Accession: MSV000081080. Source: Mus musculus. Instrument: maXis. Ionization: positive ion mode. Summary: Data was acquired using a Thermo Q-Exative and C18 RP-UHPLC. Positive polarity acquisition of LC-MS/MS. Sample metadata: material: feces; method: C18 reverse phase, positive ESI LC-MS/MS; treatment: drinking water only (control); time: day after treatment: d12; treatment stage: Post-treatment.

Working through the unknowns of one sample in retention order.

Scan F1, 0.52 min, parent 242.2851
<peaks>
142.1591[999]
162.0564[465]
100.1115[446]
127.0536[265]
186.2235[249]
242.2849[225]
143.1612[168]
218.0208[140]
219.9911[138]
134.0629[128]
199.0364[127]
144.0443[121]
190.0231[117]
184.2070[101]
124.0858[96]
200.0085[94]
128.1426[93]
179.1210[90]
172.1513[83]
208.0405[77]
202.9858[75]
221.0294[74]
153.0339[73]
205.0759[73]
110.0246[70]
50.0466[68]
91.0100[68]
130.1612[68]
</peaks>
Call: The ion is C16H36N+.

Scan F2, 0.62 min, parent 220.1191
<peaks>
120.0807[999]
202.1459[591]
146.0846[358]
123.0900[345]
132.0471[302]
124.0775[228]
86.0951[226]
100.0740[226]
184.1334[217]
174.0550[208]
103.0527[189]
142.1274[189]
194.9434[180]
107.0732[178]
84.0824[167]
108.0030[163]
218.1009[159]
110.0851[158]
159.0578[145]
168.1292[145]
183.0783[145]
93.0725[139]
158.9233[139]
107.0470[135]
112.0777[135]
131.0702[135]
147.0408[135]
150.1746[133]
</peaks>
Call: Best ion formula, uncertain: C9H18NO5+. This scan alone may not settle the call. Some main peaks are unassigned, so the spectrum may be mixed.

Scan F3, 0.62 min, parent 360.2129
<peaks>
86.0961[999] (C5H12N+)
185.1650[843] (C10H21N2O+)
260.1009[394]
278.1135[304]
304.0938[291]
247.1290[273] (C10H19N2O5+)
187.1439[199] (C9H19N2O2+)
148.0610[193] (C5H10NO4+)
130.0510[176] (C5H8NO3+)
215.1395[171] (C10H19N2O3+)
126.0901[165]
147.0758[165] (C5H11N2O3+)
261.1426[163]
141.0640[153]
84.0422[142]
154.0500[141] (C7H8NO3+)
199.1098[138]
131.0503[137] (C9H7O+)
155.1227[133]
184.0715[130] (C7H10N3O3+)
255.0923[129]
201.1299[127]
231.0930[123]
276.1248[122]
133.0625[121]
166.0884[115]
84.0811[114] (C5H10N+)
120.0806[114] (C8H10N+)
</peaks>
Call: Best ion formula, uncertain: C16H30N3O6+.
Ranked candidates for C16H29N3O6 [M+H]+: Leu-Val-Glu, CC(C)CC(N)C(=O)NC(C(=O)NC(CCC(=O)O)C(=O)O)C(C)C: 14%; Ile-Val-Glu, CCC(C)C(N)C(=O)NC(C(=O)NC(CCC(=O)O)C(=O)O)C(C)C: 10%; Val-Leu-Glu, CC(C)CC(NC(=O)C(N)C(C)C)C(=O)NC(CCC(=O)O)C(=O)O: 10%; Val-Ile-Glu, CCC(C)C(NC(=O)C(N)C(C)C)C(=O)NC(CCC(=O)O)C(=O)O: 7%; something else: 59%

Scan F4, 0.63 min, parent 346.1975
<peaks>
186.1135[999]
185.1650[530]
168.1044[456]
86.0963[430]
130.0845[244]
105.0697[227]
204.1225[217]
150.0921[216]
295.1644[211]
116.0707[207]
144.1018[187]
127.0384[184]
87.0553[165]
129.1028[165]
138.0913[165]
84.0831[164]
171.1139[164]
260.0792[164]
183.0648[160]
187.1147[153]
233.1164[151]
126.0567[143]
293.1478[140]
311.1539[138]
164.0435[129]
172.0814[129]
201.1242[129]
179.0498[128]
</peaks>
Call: Fragments with one fitting formula: 116.0707 C5H10NO2+, 105.0697 C8H9+, 87.0553 C3H7N2O+, 86.0963 C5H12N+. No formula scored well. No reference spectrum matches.

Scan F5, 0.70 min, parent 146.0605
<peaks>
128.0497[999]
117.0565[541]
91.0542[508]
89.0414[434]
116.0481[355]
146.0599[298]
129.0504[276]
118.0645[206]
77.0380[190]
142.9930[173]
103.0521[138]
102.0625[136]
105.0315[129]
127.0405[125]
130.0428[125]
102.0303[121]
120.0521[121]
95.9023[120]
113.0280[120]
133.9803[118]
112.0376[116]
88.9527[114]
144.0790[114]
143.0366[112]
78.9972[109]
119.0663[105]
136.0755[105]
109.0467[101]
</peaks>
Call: The ion is C9H8NO+.

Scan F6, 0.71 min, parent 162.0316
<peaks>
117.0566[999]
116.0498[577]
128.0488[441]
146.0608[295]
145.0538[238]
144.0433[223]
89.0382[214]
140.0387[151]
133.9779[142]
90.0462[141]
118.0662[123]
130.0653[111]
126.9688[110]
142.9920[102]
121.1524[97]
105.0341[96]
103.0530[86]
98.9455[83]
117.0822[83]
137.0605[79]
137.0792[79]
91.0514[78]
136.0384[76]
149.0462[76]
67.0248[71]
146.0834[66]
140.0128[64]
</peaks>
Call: No formula scored well. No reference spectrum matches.

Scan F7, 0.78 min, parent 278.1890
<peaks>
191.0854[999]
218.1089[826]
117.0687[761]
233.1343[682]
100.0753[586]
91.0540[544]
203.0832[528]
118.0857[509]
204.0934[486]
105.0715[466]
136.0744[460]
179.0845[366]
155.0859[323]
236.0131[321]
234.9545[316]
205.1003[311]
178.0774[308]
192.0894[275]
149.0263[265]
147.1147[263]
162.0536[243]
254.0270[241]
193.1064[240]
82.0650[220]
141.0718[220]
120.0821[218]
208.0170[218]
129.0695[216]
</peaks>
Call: The ion is C20H24N+. Some main peaks are unassigned, so the spectrum may be mixed.

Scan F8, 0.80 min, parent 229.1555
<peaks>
116.0705[999] (C5H10NO2+)
86.0955[503] (C5H12N+)
158.0857[213]
130.0873[193] (C6H12NO2+ loss of C5H9NO)
146.0617[160]
105.0688[127] (C8H9+)
117.0728[122]
170.0970[104]
157.0821[95]
171.1007[86] (C9H15O3+ loss of C2H6N2)
187.1216[86]
167.0020[85]
229.1522[78]
151.0505[77]
87.1003[76]
98.0607[75] (C5H8NO+)
206.0930[75]
130.0677[74]
132.9813[73]
147.1166[72]
176.0148[72]
163.9411[71]
174.9902[70]
84.0794[69]
121.0278[67] (C7H5O2+)
144.0195[67]
172.9709[67]
114.1008[66]
</peaks>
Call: Ion C11H21N2O3+, likely [M+H]+ of C11H20N2O3; structure open. Class: Carboxylic acids and derivatives.

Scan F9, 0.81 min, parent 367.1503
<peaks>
188.0706[999] (C11H10NO2+)
146.0610[744] (C9H8NO+)
120.0805[522] (C8H10N+)
144.0790[465]
156.0786[388]
229.0951[383]
332.1122[330] (C17H18NO6+ loss of H2O + NH3)
118.0647[290] (C8H8N+)
110.0720[258]
130.0656[253] (C9H8N+)
189.0725[235]
170.0802[231] (C8H12NO3+)
154.0520[220]
136.0426[219]
303.1324[219] (C16H19N2O4+ loss of CH2O2 + H2O)
168.0814[212] (C12H10N+)
170.0593[170] (C11H8NO+)
172.0626[170]
218.0641[158]
234.0676[146]
169.1359[145]
170.1058[145]
172.0920[135]
182.0591[135] (C12H8NO+)
197.1250[128]
252.0738[126]
130.0823[124]
206.0669[123] (C7H12NO6+)
</peaks>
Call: Ion C17H23N2O7+, likely [M+H]+ of C17H22N2O7; structure open.
Ranked candidates for C17H22N2O7 [M+H]+: 1-beta-D-Glucopyranosyl-L-tryptophan, NC(Cc1cn(C2OC(CO)C(O)C(O)C2O)c2ccccc12)C(=O)O: 44%; something else: 56%

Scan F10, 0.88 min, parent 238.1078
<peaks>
132.0807[999] (C9H10N+)
137.1082[667]
105.0702[495] (C8H9+)
130.0654[353] (C9H8N+)
192.1034[269] (C11H14NO2+ loss of CH2O2)
117.0572[257]
103.0540[250] (C8H7+)
120.0803[207] (C8H10N+)
144.0802[181] (C10H10N+ loss of C2H6O4)
133.0859[169]
107.0494[130] (C7H7O+)
115.0545[125] (C9H7+)
131.0714[125]
136.0757[101] (C8H10NO+)
135.0810[95] (C9H11O+)
119.0729[92]
118.0648[86] (C8H8N+)
79.0536[75] (C6H7+)
138.1120[73]
106.0779[65]
91.0555[64] (C7H7+)
162.0553[53] (C9H8NO2+ loss of C3H8O2)
173.0598[50] (C11H9O2+ loss of CH7NO2)
93.0695[46] (C7H9+)
104.9446[43]
89.0387[40]
61.0930[39]
102.0606[39]
</peaks>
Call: Tentatively 2-[(2-methoxyacetyl)amino]-3-phenylpropanoic acid, COCC(=O)NC(Cc1ccccc1)C(=O)O or a related isomer (C12H15NO4, [M+H]+).
Ranked candidates for C12H15NO4 [M+H]+: 2-[(2-methoxyacetyl)amino]-3-phenylpropanoic acid, COCC(=O)NC(Cc1ccccc1)C(=O)O: 33%; N-lactoyl-phenylalanine, CC(O)C(=O)NC(Cc1ccccc1)C(=O)O: 5%; something else: 62%

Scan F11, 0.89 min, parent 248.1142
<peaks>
248.1145[999] (C11H14N5O2+ precursor)
215.0806[910]
230.1041[851] (C11H12N5O+ loss of H2O)
202.0733[802] (C9H8N5O+ loss of C2H6O)
217.0978[483]
214.0719[317] (C10H8N5O+ loss of CH6O)
218.1025[232]
216.0859[178]
231.1091[155]
203.0790[140]
189.1019[108]
110.0713[84] (C5H8N3+)
142.0699[82]
96.0668[80]
132.0453[77] (C8H6NO+)
120.0803[74] (C8H10N+)
94.0402[72] (C4H4N3+)
148.0506[64] (C7H6N3O+)
131.0240[56]
165.9760[56]
228.0867[56]
137.0595[54] (C8H9O2+)
175.1057[54]
84.9706[54]
96.0426[54]
188.0624[54]
146.0978[53]
162.0047[52]
</peaks>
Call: Best ion formula, uncertain: C11H14N5O2+. This scan alone may not settle the call.

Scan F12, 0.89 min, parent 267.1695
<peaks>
137.0600[999] (C8H9O2+)
120.0809[260] (C8H10N+)
179.0703[183] (C10H11O3+ loss of C4H12N2)
103.0555[162] (C8H7+)
122.0375[117]
138.0623[110]
250.1431[103] (C14H20NO3+ loss of NH3)
183.1500[96] (C10H19N2O+ loss of C4H4O2)
251.1498[95]
165.1013[74] (C9H13N2O+)
109.9788[65]
164.0378[60]
135.0688[53]
142.0828[53]
136.0455[52]
181.0442[52]
111.0624[51]
177.1371[51]
236.0200[51]
133.0604[51] (C4H9N2O3+)
198.1041[51]
263.0960[51]
97.0689[50]
97.9771[50]
110.0539[50]
255.0966[50]
136.0788[49]
221.1200[49]
</peaks>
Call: Best ion formula, uncertain: C14H23N2O3+. Class: Phenols.

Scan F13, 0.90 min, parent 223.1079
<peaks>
120.0806[999] (C8H10N+)
103.0547[385] (C8H7+)
184.9706[183]
174.9842[171]
137.0486[147]
161.1060[146]
84.9614[135]
132.0784[124]
170.0576[122]
121.0848[115]
175.0444[96]
172.0779[92]
145.0903[86]
215.0554[85]
119.0762[84]
84.0805[82] (C5H10N+)
136.0780[80]
134.9410[79]
157.0764[79] (C10H9N2+ loss of CH6O3)
93.0523[78]
138.0539[78] (C7H8NO2+ loss of C4H7NO)
129.0314[77]
146.0576[77]
207.1074[77]
67.0151[76]
129.0879[76]
140.0535[76]
179.1403[76]
</peaks>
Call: Ion C11H15N2O3+, likely [M+H]+ of C11H14N2O3; structure open.

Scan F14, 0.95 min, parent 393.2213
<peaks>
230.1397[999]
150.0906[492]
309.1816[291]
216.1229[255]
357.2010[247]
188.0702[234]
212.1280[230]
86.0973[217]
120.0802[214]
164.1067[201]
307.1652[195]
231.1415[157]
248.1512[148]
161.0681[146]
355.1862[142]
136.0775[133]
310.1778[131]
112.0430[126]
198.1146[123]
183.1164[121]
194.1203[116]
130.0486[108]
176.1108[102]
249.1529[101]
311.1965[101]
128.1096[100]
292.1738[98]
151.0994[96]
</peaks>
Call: Precursor loses 2 H2O to 357.2010. Fragments with one fitting formula: 86.0973 C5H12N+. No formula scored well. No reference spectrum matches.

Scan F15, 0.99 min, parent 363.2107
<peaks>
200.1282[999] (C10H18NO3+)
309.1769[313]
164.1084[304] (C10H14NO+)
182.1181[237] (C10H16NO2+)
218.1384[198] (C10H20NO4+)
128.1077[183] (C7H14NO+)
110.0719[121]
166.1252[100]
201.1323[100]
127.1168[91]
196.1010[91]
98.0967[90] (C6H12N+)
210.1033[87]
197.1284[81] (C10H17N2O2+)
131.0580[80]
140.0692[79]
114.0544[78] (C5H8NO2+)
132.1041[74]
144.0791[73]
338.0813[73]
237.1020[72]
86.0963[72] (C5H12N+)
203.0972[70]
150.0969[68]
118.0610[67]
214.1043[67]
341.1366[67]
239.1174[66]
</peaks>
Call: Best ion formula, uncertain: C16H31N2O7+.
Ranked candidates for C16H30N2O7 [M+H]+: CC(C)C(NC(=O)C(NCC1(O)OCCC(O)C1O)C(C)C)C(=O)O (in silico): 17%; something else: 83%

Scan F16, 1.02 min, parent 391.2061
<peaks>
230.1383[999] (C11H20NO4+)
307.1636[349]
355.1848[333] (C17H27N2O6+ loss of 2 H2O)
309.1778[295]
212.1275[136] (C11H18NO3+)
164.1058[130]
159.0762[117] (C6H11N2O3+)
86.0972[115] (C5H12N+)
98.0951[115]
231.1429[110]
116.0702[105] (C5H10NO2+)
216.1207[104]
229.1564[103] (C11H21N2O3+)
150.0893[98]
188.0744[87]
194.0828[86] (C10H12NO3+)
357.2014[84]
138.0886[80]
182.1190[73] (C10H16NO2+)
169.0987[72] (C8H13N2O2+)
128.1098[70]
207.0872[70] (C8H15O6+)
88.0360[66]
126.0584[66]
200.1348[66]
226.1192[66]
246.1369[65]
132.0986[65]
</peaks>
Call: Ion C17H31N2O8+, likely [M+H]+ of C17H30N2O8; structure open.
Ranked candidates for C17H30N2O8 [M+H]+: CC(C)CC(NCC(=O)C(O)C(O)C(O)CO)C(=O)N1CCCC1C(=O)O (in silico): 12%; CCC(C)C(NCC(=O)C(O)C(O)C(O)CO)C(=O)N1CCCC1C(=O)O (in silico): 4%; something else: 84%

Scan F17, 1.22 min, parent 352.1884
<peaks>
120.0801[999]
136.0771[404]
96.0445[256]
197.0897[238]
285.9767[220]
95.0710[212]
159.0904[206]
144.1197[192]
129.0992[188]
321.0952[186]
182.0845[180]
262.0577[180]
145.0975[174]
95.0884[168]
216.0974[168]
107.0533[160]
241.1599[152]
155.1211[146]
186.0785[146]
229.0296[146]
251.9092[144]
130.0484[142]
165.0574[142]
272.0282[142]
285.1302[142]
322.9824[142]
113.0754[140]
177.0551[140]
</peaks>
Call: Best ion formula, uncertain: C17H26N3O5+. This spectrum alone may not be enough to confirm it.

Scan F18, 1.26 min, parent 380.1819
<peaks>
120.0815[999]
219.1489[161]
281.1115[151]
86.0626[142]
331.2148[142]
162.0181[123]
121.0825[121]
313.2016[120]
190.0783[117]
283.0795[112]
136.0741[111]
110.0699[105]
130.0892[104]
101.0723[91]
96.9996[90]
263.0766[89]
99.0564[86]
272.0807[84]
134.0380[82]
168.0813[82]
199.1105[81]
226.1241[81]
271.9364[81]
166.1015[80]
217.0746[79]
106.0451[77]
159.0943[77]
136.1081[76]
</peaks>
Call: Fragments with one fitting formula: 120.0815 C8H10N+, 101.0723 C4H9N2O+, 99.0564 C4H7N2O+. No formula scored well. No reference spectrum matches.

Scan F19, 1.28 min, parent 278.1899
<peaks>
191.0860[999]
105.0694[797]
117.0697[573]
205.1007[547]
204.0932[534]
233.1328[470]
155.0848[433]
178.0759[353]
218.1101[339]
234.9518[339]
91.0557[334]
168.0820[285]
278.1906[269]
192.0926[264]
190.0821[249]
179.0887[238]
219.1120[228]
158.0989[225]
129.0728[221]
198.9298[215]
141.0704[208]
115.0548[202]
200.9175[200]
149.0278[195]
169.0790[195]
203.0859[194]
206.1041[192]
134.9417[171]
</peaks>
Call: The ion is C20H24N+.
